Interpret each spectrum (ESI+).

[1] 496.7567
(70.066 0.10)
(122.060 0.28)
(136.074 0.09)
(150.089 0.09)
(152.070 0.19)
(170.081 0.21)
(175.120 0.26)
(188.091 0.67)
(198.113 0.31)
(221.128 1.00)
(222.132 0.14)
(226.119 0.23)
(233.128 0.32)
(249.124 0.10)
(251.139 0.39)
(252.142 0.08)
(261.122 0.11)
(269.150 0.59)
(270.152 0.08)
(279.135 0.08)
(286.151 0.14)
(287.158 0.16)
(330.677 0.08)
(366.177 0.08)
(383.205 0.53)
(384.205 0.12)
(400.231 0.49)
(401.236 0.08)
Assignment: Low-mass fragments fit 122.060 C7H8NO+, 70.066 C4H8N+. No confident formula. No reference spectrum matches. tR 2.5 min.

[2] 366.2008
(84.045 0.21) [C4H6NO+]
(84.081 0.26) [C5H10N+]
(86.097 0.21) [C5H12N+]
(102.055 0.17) [C4H8NO2+]
(129.102 1.00) [C6H13N2O+]
(130.106 0.08)
(132.103 0.19)
(139.086 0.09) [C7H11N2O+]
(152.142 0.05) [C10H18N+]
(181.098 0.08) [C9H13N2O2+]
(195.113 0.14) [C10H15N2O2+]
(197.130 0.09)
(198.123 0.06) [C9H16N3O2+]
(210.158 0.14) [C11H20N3O+]
(216.098 0.07)
(222.122 0.12) [C11H16N3O2+]
(226.084 0.05)
(238.153 0.06) [C12H20N3O2+]
(240.134 0.60) [C11H18N3O3+]
(241.134 0.09) [C15H17N2O+]
(256.166 0.08)
(264.137 0.05)
(292.127 0.11) [C14H18N3O4+ (loss of C4H10O)]
(309.157 0.08)
(311.206 0.06)
(321.192 0.24)
(339.203 0.30)
(357.214 0.11)
Assignment: Tentative composition C18H28N3O5+. The call may need more than this one scan. Confidence 0.53. tR 2.2 min.

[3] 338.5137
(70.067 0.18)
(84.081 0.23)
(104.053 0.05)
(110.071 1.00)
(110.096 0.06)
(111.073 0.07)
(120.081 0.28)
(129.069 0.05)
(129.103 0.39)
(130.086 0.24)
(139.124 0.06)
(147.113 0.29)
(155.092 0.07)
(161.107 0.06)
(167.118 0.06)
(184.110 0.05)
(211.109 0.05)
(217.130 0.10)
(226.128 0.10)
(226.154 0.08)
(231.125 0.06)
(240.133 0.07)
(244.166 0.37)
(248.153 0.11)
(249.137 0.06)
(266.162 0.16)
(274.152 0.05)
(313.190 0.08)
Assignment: Low-mass fragments fit 129.103 C6H13N2O+, 120.081 C8H10N+, 110.096 C7H12N+, 84.081 C5H10N+. Possible markers: 120.081 (phenylalanine immonium), 84.081 (lysine or pipecolate immonium). No confident formula. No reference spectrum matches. tR 2.6 min.

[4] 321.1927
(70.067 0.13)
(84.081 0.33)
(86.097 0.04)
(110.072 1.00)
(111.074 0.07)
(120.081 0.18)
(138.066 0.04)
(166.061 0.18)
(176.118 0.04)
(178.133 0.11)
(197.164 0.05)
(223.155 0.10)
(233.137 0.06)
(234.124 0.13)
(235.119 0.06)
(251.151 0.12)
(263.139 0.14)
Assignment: Low-mass fragments fit 120.081 C8H10N+, 84.081 C5H10N+. Possible markers: 120.081 (phenylalanine immonium), 84.081 (lysine or pipecolate immonium). No confident formula. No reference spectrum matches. tR 2.5 min.

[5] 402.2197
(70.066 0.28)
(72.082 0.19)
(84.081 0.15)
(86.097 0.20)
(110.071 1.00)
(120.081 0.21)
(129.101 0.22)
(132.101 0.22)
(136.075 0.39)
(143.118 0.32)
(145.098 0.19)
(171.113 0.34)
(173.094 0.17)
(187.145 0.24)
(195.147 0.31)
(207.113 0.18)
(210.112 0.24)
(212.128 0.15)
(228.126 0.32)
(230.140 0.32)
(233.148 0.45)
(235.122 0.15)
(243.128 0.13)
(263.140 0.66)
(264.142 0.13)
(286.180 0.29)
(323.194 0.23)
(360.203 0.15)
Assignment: Low-mass fragments fit 143.118 C7H15N2O+, 120.081 C8H10N+, 86.097 C5H12N+, 84.081 C5H10N+. Possible markers: 120.081 (phenylalanine immonium), 86.097 (leucine or isoleucine immonium). No confident formula. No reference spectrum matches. tR 2.5 min.

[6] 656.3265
(133.061 0.11) [C4H9N2O3+]
(157.098 1.00) [C7H13N2O2+]
(185.092 0.71) [C8H13N2O3+]
(199.109 0.13)
(227.103 0.34)
(230.113 0.40)
(233.092 0.13) [C12H13N2O3+]
(246.145 0.14)
(263.102 0.22)
(264.135 0.10)
(281.113 0.16)
(282.144 0.23)
(324.156 0.15)
(340.185 0.19)
(346.177 0.21)
(376.188 0.25) [C19H26N3O5+]
(383.193 0.12)
(394.198 0.12) [C19H28N3O6+]
(411.187 0.68)
(412.193 0.17)
(472.241 0.37)
(496.276 0.14)
(524.272 0.53)
(525.274 0.11)
(569.294 0.51)
(570.296 0.19)
(605.293 0.23)
(656.325 0.99) [C28H46N7O11+ (precursor)]
Assignment: [M+H]+ of C28H45N7O11; a weak lead is CCC(C)C(NC(=O)C(CCC(=O)O)NC(=O)C1CCCN1C(=O)C1CCCN1C(=O)C(N)CO)C(=O)NC(CC(N)=O)C(=O)O or something close to it. Class: Polypeptides. Confidence 0.50. tR 2.3 min.
Ranked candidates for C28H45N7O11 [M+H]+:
  0.28 CCC(C)C(NC(=O)C(CCC(=O)O)NC(=O)C1CCCN1C(=O)C1CCCN1C(=O)C(N)CO)C(=O)NC(CC(N)=O)C(=O)O
  0.72 not listed

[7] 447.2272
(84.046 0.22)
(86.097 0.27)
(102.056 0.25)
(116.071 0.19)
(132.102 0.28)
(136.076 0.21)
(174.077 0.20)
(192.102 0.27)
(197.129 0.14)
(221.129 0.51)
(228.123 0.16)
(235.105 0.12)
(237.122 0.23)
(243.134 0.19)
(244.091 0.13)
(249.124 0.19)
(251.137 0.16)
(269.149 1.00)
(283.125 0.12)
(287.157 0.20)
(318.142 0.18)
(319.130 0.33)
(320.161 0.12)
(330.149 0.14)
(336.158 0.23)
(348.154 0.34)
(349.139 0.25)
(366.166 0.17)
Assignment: Low-mass fragments fit 116.071 C5H10NO2+, 102.056 C4H8NO2+, 86.097 C5H12N+. Possible markers: 86.097 (leucine or isoleucine immonium). No confident formula. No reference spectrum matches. tR 2.3 min.

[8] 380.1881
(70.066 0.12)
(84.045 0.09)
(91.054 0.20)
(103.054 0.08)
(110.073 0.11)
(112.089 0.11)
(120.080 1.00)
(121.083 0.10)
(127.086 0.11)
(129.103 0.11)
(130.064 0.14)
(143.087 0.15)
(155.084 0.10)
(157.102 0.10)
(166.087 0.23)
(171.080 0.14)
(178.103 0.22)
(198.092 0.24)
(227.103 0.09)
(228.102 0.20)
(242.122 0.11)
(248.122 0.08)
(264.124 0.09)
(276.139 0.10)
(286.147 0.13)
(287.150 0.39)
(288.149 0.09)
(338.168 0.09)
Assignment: Low-mass fragments fit 157.102 C12H13+, 130.064 C9H8N+, 129.103 C6H13N2O+, 120.080 C8H10N+, 103.054 C8H7+, 91.054 C7H7+, 84.045 C4H6NO+, 70.066 C4H8N+. Possible markers: 120.080 (phenylalanine immonium), 91.054 (benzyl or tropylium). No confident formula. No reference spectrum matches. tR 2.7 min.

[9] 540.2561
(116.070 0.12) [C5H10NO2+]
(136.076 0.12) [C8H10NO+]
(150.090 0.14) [C9H12NO+]
(180.103 0.09)
(182.119 0.17)
(198.111 0.19) [C10H16NO3+]
(214.087 0.09) [C13H12NO2+]
(216.123 1.00) [C10H18NO4+]
(234.134 0.31) [C10H20NO5+]
(235.141 0.09) [C13H19N2O2+]
(262.107 0.22) [C14H16NO4+]
(280.116 0.22) [C14H18NO5+]
(313.156 0.90)
(314.157 0.13)
(315.171 0.12)
(341.151 0.49)
(342.155 0.11)
(343.165 0.26) [C19H23N2O4+]
(357.143 0.12)
(361.177 0.67)
(362.179 0.22)
(371.161 0.14)
(379.189 0.24) [C24H27O4+]
(389.169 0.14) [C20H25N2O6+]
(407.180 0.09) [C20H27N2O7+]
(456.214 0.34) [C24H30N3O6+ (loss of CH8O4)]
(457.219 0.09)
(486.224 0.10) [C25H32N3O7+ (loss of 3 H2O)]
Assignment: Ion C25H38N3O10+, likely [M+H]+ of C25H37N3O10; structure open. Confidence 0.85. tR 2.1 min.
Ranked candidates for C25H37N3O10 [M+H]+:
  0.17 CC(C)C(NCC(=O)C(O)C(O)C(O)CO)C(=O)NC(Cc1ccc(O)cc1)C(=O)N1CCCC1C(=O)O (in silico)
  0.04 CC(C)C(NC(=O)C(Cc1ccc(O)cc1)NCC(=O)C(O)C(O)C(O)CO)C(=O)N1CCCC1C(=O)O (in silico)
  0.79 not listed

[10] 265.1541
(70.068 0.05)
(72.082 0.18)
(103.055 0.16) [C8H7+]
(116.070 0.16) [C5H10NO2+]
(120.081 1.00) [C8H10N+]
(121.086 0.10)
(135.003 0.04)
(166.087 0.15) [C9H12NO2+ (loss of C5H9NO)]
Assignment: Likely Phenylalanylvaline, CC(C)C(NC(=O)C(N)Cc1ccccc1)C(=O)O or a close isomer (C14H20N2O3, [M+H]+). Class: Carboxylic acids and derivatives. Confidence 0.76. tR 2.2 min.
Ranked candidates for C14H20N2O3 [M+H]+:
  0.76 Phenylalanylvaline, CC(C)C(NC(=O)C(N)Cc1ccccc1)C(=O)O
  0.24 not listed

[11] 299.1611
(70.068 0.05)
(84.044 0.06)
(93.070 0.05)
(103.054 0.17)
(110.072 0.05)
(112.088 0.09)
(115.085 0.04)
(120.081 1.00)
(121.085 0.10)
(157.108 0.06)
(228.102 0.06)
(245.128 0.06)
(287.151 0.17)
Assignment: Low-mass fragments fit 120.081 C8H10N+, 103.054 C8H7+, 84.044 C4H6NO+. Possible markers: 120.081 (phenylalanine immonium). No confident formula. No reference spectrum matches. tR 2.7 min.

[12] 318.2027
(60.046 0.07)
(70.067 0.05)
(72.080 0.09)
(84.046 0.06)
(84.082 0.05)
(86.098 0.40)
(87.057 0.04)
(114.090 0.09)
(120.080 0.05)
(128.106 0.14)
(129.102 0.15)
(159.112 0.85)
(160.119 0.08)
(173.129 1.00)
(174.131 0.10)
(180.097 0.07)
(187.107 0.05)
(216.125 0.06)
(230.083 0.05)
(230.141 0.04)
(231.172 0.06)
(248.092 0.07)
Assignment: Ion formula C14H28N3O5+; adduct and structure open. tR 2.4 min.

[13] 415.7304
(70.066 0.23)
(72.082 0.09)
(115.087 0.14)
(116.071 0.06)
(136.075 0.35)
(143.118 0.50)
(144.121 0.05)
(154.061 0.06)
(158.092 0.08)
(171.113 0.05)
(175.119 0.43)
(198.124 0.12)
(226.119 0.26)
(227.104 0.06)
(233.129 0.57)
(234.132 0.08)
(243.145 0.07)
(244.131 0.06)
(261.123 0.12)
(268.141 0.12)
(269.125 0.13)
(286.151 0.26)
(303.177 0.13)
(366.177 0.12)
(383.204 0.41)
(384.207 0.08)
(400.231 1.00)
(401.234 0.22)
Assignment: Low-mass fragments fit 116.071 C5H10NO2+, 115.087 C5H11N2O+, 72.082 C4H10N+. No confident formula. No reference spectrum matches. tR 2.5 min.

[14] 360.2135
(72.082 0.15)
(84.045 0.15) [C4H6NO+]
(86.097 0.11) [C5H12N+]
(102.055 0.24) [C4H8NO2+]
(132.103 0.15) [C6H14NO2+]
(138.092 0.23) [C8H12NO+]
(155.119 0.05)
(156.102 0.26) [C8H14NO2+]
(183.113 0.81) [C9H15N2O2+]
(184.114 0.06)
(201.124 1.00) [C9H17N2O3+]
(202.125 0.09)
(229.117 0.05) [C10H17N2O4+]
(231.170 0.07) [C11H23N2O3+]
Assignment: [M+H]+ of C16H29N3O6; a weak lead is Glu-Val-Leu, CC(C)CC(NC(=O)C(NC(=O)C(N)CCC(=O)O)C(C)C)C(=O)O or something close to it. Confidence 0.52. tR 2.4 min.
Ranked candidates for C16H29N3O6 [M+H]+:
  0.32 Glu-Val-Leu, CC(C)CC(NC(=O)C(NC(=O)C(N)CCC(=O)O)C(C)C)C(=O)O
  0.11 Glu-Val-Ile, CCC(C)C(NC(=O)C(NC(=O)C(N)CCC(=O)O)C(C)C)C(=O)O
  0.57 not listed

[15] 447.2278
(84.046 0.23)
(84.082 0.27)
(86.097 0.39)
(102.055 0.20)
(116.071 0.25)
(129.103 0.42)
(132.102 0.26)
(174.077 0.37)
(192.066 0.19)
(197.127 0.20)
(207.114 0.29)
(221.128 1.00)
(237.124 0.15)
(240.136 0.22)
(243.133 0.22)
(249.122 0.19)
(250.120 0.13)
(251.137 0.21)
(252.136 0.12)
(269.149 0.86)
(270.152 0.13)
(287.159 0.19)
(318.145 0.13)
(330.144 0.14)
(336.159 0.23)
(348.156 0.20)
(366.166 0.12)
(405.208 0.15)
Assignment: Low-mass fragments fit 129.103 C6H13N2O+, 116.071 C5H10NO2+, 102.055 C4H8NO2+, 86.097 C5H12N+, 84.082 C5H10N+. Possible markers: 86.097 (leucine or isoleucine immonium), 84.082 (lysine or pipecolate immonium). Tentative formulas, best first: C24H35N2O4S+, score 0.08. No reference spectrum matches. tR 2.4 min.

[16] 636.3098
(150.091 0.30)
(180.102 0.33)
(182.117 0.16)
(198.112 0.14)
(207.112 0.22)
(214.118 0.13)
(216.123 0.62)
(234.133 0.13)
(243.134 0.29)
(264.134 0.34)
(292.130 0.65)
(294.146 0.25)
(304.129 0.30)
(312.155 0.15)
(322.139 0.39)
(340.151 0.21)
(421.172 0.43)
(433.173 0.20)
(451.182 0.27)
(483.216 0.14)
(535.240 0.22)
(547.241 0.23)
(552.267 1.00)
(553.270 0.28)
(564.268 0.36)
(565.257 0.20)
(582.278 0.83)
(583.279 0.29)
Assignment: Precursor loses 3 H2O to 582.278. Tentative formulas, best first: C31H46N3O11+, score 0.16. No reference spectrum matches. tR 2.4 min.

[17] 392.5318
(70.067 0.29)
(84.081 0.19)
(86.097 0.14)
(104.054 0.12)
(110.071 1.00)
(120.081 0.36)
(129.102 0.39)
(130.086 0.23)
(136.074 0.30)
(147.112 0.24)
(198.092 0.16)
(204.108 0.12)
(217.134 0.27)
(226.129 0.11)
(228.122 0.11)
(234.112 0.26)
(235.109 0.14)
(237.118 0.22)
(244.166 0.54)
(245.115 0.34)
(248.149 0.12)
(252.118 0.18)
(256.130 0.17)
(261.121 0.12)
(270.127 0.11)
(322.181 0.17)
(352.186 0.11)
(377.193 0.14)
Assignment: Low-mass fragments fit 120.081 C8H10N+, 86.097 C5H12N+, 84.081 C5H10N+. Possible markers: 120.081 (phenylalanine immonium), 84.081 (lysine or pipecolate immonium). No confident formula. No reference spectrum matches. tR 2.6 min.

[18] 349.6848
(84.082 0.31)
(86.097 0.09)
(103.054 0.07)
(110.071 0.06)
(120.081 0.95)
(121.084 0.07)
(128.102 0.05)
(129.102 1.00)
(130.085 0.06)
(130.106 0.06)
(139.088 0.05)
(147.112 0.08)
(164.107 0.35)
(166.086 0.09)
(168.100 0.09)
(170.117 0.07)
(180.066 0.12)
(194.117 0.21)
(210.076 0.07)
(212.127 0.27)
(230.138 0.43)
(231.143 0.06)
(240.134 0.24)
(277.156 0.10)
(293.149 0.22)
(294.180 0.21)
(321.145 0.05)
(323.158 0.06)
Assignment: Low-mass fragments fit 120.081 C8H10N+, 103.054 C8H7+, 86.097 C5H12N+. Possible markers: 120.081 (phenylalanine immonium). No confident formula. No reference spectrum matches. tR 2.4 min.

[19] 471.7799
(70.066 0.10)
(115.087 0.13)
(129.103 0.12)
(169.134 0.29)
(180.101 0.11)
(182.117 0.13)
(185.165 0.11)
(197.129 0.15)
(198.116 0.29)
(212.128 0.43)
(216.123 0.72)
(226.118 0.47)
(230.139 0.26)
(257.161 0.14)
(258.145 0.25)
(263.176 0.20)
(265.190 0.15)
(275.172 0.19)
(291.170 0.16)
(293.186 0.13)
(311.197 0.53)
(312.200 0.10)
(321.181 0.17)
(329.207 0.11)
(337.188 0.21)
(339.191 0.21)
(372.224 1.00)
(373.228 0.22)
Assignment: Low-mass fragments fit 129.103 C6H13N2O+, 115.087 C5H11N2O+. No confident formula. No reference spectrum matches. tR 2.7 min.

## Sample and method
Organism or sample type: Mus musculus
MS platform: impact
Study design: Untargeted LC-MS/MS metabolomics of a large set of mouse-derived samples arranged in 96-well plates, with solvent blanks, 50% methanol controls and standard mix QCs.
This injection: method: C18 RP-UHPLC, Bruker Maxis Impact, positive mode LC-MS/MS
Repository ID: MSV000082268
